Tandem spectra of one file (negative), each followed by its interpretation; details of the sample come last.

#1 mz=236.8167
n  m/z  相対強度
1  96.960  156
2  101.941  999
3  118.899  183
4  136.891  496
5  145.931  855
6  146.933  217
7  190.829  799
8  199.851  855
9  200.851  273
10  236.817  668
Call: Likely inorganic or metal-containing ion. The spectrum may be mixed. RT = 7.5 min Collision energy 30.

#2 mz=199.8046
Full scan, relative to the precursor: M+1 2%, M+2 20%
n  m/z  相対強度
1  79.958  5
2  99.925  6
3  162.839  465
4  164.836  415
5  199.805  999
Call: Likely inorganic or metal-containing ion. This scan alone may not settle the call. RT = 5.8 min Collision energy 30.

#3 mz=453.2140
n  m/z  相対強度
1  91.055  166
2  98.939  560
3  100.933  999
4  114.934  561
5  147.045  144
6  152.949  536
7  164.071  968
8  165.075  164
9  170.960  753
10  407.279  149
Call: No formula scored well. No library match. The spectrum may be mixed. RT = 6.9 min Collision energy 30.

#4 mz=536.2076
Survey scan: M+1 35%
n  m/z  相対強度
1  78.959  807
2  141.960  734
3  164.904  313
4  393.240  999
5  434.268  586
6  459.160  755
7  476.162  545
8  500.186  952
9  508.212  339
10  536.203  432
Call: Precursor loses CO to 508.212, 2 H2O to 500.186. Ranked ion formulas (unconfirmed): C23H39NO9PS-, score 0.12. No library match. RT = 5.8 min Collision energy 30.

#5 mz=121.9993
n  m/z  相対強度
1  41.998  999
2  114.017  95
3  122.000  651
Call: Tentative composition C4N3O2-. This scan alone may not settle the call. RT = 6.2 min Collision energy 30.

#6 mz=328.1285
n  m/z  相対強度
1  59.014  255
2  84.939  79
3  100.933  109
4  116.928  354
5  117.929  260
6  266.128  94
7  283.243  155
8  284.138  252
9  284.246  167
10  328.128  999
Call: Precursor loses CO2 to 284.138. No formula scored well. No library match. The spectrum may be mixed. RT = 6.6 min Collision energy 30.

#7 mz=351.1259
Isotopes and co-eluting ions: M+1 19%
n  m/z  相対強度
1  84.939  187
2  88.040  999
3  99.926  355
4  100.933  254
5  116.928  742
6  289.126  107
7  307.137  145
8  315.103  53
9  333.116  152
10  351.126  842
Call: Precursor loses H2O to 333.116, CO2 to 307.137. No formula scored well. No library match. RT = 6.3 min Collision energy 30.

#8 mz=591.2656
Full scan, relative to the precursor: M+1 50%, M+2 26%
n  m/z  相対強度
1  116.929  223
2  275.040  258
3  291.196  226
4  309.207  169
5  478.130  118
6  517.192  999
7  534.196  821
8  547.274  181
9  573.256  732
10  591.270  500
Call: Precursor loses H2O to 573.256. Ranked ion formulas (unconfirmed): C27H43O14-, score 0.90. Assuming C27H43O14-: fragments: 573.256 C27H41O13-, 547.274 C26H43O12-, 517.192 C23H33O13-, 309.207 C18H29O4-, 291.196 C18H27O3-, 275.040 C10H11O9-. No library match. RT = 6.8 min Collision energy 30.

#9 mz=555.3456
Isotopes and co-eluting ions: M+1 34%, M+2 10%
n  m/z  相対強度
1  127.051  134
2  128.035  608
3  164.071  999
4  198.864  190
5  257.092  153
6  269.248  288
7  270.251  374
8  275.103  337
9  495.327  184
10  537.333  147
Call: No formula scored well. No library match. RT = 6.0 min Collision energy 30.

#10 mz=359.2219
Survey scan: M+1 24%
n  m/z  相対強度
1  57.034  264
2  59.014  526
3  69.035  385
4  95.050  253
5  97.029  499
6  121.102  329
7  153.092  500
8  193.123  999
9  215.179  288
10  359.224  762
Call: A weak lead: FA 22:6;O2, C22H32O4, [M-H]-. RT = 5.4 min Collision energy 30.
Fragment ions: 57.034 = C3H5O-; 59.014 = C2H3O2-; 69.035 = C4H5O-; 95.050 = C6H7O-; 97.029 = C5H5O2-; 121.102 = C9H13-; 153.092 = C9H13O2-; 193.123 = C12H17O2- (loss of C10H14O2); 359.224 = C22H31O4- precursor

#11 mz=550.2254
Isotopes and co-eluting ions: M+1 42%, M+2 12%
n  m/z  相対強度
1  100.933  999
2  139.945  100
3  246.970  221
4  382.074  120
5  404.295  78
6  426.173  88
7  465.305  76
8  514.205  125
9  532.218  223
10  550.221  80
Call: Precursor loses 2 H2O to 514.205. No formula scored well. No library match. RT = 6.6 min Collision energy 30.

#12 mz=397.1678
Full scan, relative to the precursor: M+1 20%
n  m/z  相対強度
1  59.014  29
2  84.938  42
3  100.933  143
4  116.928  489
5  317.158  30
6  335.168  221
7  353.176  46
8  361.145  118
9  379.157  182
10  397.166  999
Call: Precursor loses H2O to 379.157. No formula scored well. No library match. RT = 6.2 min Collision energy 30.

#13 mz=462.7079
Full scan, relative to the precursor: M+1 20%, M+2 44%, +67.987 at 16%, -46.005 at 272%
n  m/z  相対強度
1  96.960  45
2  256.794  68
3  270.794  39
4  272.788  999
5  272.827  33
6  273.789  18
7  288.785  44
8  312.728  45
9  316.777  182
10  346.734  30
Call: Likely inorganic or metal-containing ion. RT = 7.5 min Collision energy 30.

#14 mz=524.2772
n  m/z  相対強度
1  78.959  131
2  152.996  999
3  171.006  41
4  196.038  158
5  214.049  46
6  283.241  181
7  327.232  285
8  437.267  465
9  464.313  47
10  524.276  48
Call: Likely formula C27H44NO7P ([M-H]-, ion C27H43NO7P-). The spectrum may be mixed. RT = 5.4 min Collision energy 30.
Fragment ions: 78.959 = O3P-; 152.996 = C3H6O5P-; 171.006 = C3H8O6P-; 196.038 = C5H11NO5P-; 214.049 = C5H13NO6P-; 327.232 = C22H31O2- (loss of C5H12NO5P); 524.276 = C27H43NO7P- precursor

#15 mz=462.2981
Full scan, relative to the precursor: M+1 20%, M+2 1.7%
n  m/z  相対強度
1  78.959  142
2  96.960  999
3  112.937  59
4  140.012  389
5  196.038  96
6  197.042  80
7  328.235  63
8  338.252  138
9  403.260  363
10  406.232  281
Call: The ion is C23H45NO6P-. This scan alone may not settle the call. Some main peaks are unassigned, so the spectrum may be mixed. RT = 5.9 min Collision energy 30.

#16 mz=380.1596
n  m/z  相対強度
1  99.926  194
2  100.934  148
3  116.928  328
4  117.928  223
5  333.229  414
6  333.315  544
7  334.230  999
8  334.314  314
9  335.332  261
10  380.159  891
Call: No formula scored well. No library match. The spectrum may be mixed. RT = 7.2 min Collision energy 30.

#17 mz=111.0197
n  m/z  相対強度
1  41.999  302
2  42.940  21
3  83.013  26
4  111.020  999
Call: Likely formula C4H4N2O2 ([M-H]-, ion C4H3N2O2-). RT = 8.0 min Collision energy 30.
Fragment ions: 41.999 = CNO- (loss of C3H3NO); 111.020 = C4H3N2O2- precursor

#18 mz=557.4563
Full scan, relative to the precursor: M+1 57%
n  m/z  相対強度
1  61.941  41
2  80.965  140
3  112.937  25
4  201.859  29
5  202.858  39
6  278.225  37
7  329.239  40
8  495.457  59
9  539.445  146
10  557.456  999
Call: The ion is C36H61O4-. RT = 6.9 min Collision energy 30.

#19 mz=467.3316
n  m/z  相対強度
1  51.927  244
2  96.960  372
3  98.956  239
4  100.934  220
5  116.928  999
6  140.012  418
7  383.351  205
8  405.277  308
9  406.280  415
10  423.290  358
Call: Tentative composition C23H49NO6P-. What was isolated is the M+1 isotope of that ion. The spectrum may be mixed. RT = 6.5 min Collision energy 30.

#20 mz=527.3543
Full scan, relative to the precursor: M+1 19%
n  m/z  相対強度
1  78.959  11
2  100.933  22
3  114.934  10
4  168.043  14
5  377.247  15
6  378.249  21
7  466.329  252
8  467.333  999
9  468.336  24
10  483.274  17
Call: Tentative composition C25H53NO8P-. What was isolated is the M+1 isotope of that ion. RT = 5.9 min Collision energy 30.

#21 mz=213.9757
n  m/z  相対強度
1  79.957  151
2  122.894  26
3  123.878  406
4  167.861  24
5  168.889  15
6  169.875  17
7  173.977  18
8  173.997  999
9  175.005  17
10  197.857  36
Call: Likely inorganic or metal-containing ion. RT = 7.5 min Collision energy 30.

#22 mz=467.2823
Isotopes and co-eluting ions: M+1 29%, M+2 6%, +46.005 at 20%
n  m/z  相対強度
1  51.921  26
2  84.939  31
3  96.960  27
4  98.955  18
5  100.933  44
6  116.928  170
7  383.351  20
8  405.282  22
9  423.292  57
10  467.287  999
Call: Precursor loses CO2 to 423.292. No formula scored well. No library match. RT = 6.4 min Collision energy 30.

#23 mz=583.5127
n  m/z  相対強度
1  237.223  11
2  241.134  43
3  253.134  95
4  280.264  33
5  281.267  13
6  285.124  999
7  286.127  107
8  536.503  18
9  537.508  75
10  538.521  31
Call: Tentative composition C35H68NO5-. What was isolated is the M+1 isotope of that ion. The spectrum may be mixed. RT = 7.3 min Collision energy 30.

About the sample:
Organism: Mus musculus
MS platform: Thermo Orbitrap Exploris 120
Study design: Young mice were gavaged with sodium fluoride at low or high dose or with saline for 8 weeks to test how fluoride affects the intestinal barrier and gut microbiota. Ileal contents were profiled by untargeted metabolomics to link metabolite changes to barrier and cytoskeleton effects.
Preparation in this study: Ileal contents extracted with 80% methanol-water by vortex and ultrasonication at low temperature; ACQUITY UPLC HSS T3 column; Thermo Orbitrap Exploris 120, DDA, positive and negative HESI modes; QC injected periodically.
Run details: strain: C57BL/6J; dose: 0 mg/kg; time: 8 weeks; treatment: saline control (gavage); material: ileal contents; extract: 80% methanol-water
Study: High fluoride exposure disrupts the intestinal microbiota and induces intestinal barrier damage
